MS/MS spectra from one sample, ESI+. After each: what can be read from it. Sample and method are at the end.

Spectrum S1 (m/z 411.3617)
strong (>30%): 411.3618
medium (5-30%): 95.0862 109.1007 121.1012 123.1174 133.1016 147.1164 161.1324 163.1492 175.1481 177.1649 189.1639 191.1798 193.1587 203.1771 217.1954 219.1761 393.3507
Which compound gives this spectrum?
C29H47O+; most likely C29H46O as [M+H]+. No structure assigned. Class: Prenol lipids. Retention time: 9.5 min.
Peaks:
- 411.3618: C29H47O+ precursor
- 393.3507: C29H45+
- 217.1954: C16H25+
- 193.1587: C13H21O+
- 191.1798: C14H23+
- 189.1639: C14H21+
- 177.1649: C13H21+
- 175.1481: C13H19+
- 163.1492: C12H19+
- 161.1324: C12H17+
- 147.1164: C11H15+
- 133.1016: C10H13+
- 123.1174: C9H15+
- 121.1012: C9H13+
- 109.1007: C8H13+
- 95.0862: C7H11+
Ranked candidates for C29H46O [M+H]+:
- CC1(C)CCC2CCC3(C)C(=CCC4C5(C)CCC(=O)C(C)(C)C5CCC43C)C2C1 (0.29)
- CC1CCC2(C)CCC3(C)C(=CCC4C5(C)CCC(=O)C(C)C5CCC43C)C2C1C (0.03)
- something else (0.68)

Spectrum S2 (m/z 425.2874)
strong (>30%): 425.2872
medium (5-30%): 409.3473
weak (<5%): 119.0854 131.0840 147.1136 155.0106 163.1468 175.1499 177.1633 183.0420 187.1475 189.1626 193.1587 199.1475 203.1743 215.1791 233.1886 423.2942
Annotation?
Small ions: 119.0854 C9H11+. Retention time: 9.7 min.

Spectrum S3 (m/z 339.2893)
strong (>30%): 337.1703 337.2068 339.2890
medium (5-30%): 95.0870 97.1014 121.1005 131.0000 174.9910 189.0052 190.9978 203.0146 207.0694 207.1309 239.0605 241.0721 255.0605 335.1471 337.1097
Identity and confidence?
Ion formula probably C21H39O3+. Retention time: 9.6 min.

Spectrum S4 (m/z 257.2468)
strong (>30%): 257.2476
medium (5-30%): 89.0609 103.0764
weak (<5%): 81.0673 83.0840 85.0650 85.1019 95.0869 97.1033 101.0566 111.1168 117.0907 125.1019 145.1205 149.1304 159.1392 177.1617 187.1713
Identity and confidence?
The ion is C16H33O2+. A better scan would help confirm this. Retention time: 10.0 min.

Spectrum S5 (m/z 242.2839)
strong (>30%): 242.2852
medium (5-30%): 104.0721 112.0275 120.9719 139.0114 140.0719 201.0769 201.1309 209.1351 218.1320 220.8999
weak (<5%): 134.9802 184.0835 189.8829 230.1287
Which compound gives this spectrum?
Ion formula probably C16H36N+. Retention time: 9.6 min.

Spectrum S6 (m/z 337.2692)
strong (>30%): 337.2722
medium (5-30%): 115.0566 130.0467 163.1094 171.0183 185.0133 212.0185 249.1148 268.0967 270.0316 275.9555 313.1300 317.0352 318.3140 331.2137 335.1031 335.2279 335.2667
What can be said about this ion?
Ion formula probably C19H38NaO3+. This ion alone may not settle the call. Retention time: 9.9 min.

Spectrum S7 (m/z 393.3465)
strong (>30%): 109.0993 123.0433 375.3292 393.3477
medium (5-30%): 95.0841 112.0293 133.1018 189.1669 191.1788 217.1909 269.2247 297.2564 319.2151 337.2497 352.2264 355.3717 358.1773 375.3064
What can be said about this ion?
Small ions: 133.1018 C10H13+. Retention time: 9.5 min.

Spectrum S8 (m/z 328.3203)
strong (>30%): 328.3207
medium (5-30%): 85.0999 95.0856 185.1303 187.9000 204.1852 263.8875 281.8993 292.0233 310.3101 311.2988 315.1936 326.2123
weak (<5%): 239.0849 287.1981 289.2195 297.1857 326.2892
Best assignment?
The ion is C20H42NO2+. Retention time: 9.7 min.

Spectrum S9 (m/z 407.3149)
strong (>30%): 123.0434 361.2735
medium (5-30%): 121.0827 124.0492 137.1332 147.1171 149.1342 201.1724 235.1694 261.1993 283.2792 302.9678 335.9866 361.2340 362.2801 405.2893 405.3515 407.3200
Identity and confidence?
Ion formula probably C25H43O4+. Retention time: 9.8 min.
Peaks:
- 361.2735: C23H37O3+
- 235.1694: C15H23O2+
- 147.1171: C11H15+
- 137.1332: C10H17+
- 123.0434: C7H7O2+
Ranked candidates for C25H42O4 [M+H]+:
- 3-(3,4-dihydroxyphenyl)propyl hexadecanoate, CCCCCCCCCCCCCCCC(=O)OCCCc1ccc(O)c(O)c1 (0.04)
- O=C(O)CCCCCCCCCCCCCCCCCCc1ccc(O)c(O)c1 (in silico) (0.04)
- methyl 2-(3,4-dioctoxyphenyl)acetate, CCCCCCCCOc1ccc(CC(=O)OC)cc1OCCCCCCCC (0.03)
- something else (0.89)

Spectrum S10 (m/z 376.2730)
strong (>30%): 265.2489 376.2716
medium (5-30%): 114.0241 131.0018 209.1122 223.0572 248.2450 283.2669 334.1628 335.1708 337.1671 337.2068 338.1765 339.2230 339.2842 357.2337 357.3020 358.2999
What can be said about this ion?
No annotation. Retention time: 9.6 min.

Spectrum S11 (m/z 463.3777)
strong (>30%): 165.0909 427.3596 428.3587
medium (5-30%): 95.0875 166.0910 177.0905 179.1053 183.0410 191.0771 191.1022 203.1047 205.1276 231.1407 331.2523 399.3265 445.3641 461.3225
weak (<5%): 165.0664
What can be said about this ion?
Ion formula probably C29H51O4+. This ion alone may not settle the call. Retention time: 9.8 min.
Peaks:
- 445.3641: C29H49O3+
- 427.3596: C29H47O2+
- 399.3265: C27H43O2+
- 203.1047: C13H15O2+
- 179.1053: C11H15O2+
- 177.0905: C11H13O2+
- 165.0909: C10H13O2+

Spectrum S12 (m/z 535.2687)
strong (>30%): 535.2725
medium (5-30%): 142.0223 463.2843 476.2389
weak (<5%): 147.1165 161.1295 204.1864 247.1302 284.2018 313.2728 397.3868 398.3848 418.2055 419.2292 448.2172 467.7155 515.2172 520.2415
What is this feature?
Small ions: 147.1165 C11H15+. Retention time: 9.9 min.

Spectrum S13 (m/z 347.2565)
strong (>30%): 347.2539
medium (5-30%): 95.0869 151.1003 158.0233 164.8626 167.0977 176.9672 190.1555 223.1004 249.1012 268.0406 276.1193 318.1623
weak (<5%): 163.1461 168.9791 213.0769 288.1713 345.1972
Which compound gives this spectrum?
Ion formula probably C20H36NaO3+. This ion alone may not settle the call. Retention time: 9.9 min.

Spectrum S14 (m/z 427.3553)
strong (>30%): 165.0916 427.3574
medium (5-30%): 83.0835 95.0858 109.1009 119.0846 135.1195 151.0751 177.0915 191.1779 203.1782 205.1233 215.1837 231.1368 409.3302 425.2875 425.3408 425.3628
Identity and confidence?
The ion is C29H47O2+. A better scan would help confirm this. Retention time: 9.8 min.

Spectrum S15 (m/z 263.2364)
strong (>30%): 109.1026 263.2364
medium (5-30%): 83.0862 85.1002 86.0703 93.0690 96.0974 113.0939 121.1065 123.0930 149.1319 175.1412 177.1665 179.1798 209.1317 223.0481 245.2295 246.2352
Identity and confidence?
The ion is C18H31O+. Possibly formed in the source. Retention time: 9.6 min.

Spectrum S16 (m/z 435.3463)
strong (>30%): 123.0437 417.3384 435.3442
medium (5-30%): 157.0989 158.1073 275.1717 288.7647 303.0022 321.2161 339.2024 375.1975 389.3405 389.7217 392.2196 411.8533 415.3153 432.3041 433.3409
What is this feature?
The ion is C27H47O4+. Retention time: 9.9 min.

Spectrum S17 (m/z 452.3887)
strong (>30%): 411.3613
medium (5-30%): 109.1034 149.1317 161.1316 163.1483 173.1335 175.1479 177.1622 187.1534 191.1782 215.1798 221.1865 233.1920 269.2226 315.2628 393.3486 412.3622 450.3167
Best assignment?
Tentative formulas, best first: C31H50NO+ 0.55. If right, neutral C31H49NO, [M+H]+. Assuming C31H50NO+: fragment formulas: 411.3613 C29H47O+, 393.3486 C29H45+, 215.1798 C16H23+, 191.1782 C14H23+, 177.1622 C13H21+, 175.1479 C13H19+, 173.1335 C13H17+, 163.1483 C12H19+, 161.1316 C12H17+, 149.1317 C11H17+. Retention time: 9.5 min.

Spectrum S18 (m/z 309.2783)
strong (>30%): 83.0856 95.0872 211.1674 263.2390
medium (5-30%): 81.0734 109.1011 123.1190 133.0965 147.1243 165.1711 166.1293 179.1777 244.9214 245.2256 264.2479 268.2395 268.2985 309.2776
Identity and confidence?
The ion is C20H37O2+. Retention time: 9.5 min.

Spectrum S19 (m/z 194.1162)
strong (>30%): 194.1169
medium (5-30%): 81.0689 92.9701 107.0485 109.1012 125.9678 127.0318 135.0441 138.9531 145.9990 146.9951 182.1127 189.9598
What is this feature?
Ion formula probably C11H16NO2+. A better scan would help confirm this. Retention time: 9.9 min.

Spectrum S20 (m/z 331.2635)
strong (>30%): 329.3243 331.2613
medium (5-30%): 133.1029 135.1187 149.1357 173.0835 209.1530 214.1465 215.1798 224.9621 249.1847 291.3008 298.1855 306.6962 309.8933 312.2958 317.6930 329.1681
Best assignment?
Ion formula probably C22H35O2+. Much of the strong signal is not assigned to this ion. Retention time: 9.7 min.

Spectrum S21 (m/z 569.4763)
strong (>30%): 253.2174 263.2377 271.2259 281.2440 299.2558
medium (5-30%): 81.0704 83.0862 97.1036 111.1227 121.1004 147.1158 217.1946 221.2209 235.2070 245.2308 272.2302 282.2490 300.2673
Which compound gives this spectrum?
Ion formula probably C34H65O6+. Retention time: 9.9 min.
Peaks:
- 299.2558: C18H35O3+
- 271.2259: C16H31O3+
- 263.2377: C18H31O+
- 253.2174: C16H29O2+
- 235.2070: C16H27O+
- 217.1946: C16H25+
- 147.1158: C11H15+
- 121.1004: C9H13+
- 83.0862: C6H11+
- 81.0704: C6H9+

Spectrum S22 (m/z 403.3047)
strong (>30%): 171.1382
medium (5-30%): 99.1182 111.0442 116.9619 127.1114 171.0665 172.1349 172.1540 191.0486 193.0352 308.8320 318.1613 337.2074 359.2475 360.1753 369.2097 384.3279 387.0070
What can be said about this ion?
[M+H]+ of C22H42O6; a weak lead is Triethylene glycol bis(2-ethylhexanoate), CCCCC(CC)C(=O)OCCOCCOCCOC(=O)C(CC)CCCC or something close to it. Retention time: 9.7 min.
Peaks:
- 171.1382: C10H19O2+
- 127.1114: C8H15O+
- 111.0442: C6H7O2+
Ranked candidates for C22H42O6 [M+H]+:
- Triethylene glycol bis(2-ethylhexanoate), CCCCC(CC)C(=O)OCCOCCOCCOC(=O)C(CC)CCCC (0.14)
- 2-[2-(2-octanoyloxyethoxy)ethoxy]ethyl octanoate, CCCCCCCC(=O)OCCOCCOCCOC(=O)CCCCCCC (0.03)
- something else (0.83)

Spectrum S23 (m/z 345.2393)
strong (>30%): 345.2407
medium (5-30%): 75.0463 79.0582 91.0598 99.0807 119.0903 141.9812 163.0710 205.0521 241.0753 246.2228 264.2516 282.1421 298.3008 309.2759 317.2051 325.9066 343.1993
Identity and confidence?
Ion formula probably C20H34NaO3+. This ion alone may not settle the call. Retention time: 9.5 min.

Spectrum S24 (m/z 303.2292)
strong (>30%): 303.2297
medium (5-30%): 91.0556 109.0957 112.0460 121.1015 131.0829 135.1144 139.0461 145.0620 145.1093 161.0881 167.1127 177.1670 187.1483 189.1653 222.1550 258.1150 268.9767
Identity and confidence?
Ion formula probably C20H31O2+. A better scan would help confirm this. Retention time: 9.5 min.

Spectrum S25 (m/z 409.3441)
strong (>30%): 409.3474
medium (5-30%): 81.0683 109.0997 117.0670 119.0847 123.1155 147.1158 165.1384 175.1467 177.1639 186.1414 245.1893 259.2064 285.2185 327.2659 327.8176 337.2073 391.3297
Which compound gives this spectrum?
Ion formula probably C29H45O+. A better scan would help confirm this. Retention time: 9.7 min.

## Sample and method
Organism: Mus musculus
Mass spectrometer: maXis
Preparation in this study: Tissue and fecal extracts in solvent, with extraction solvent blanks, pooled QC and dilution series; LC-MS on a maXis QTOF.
Material: feces
Dataset: CalTech murine model autism study
Keywords: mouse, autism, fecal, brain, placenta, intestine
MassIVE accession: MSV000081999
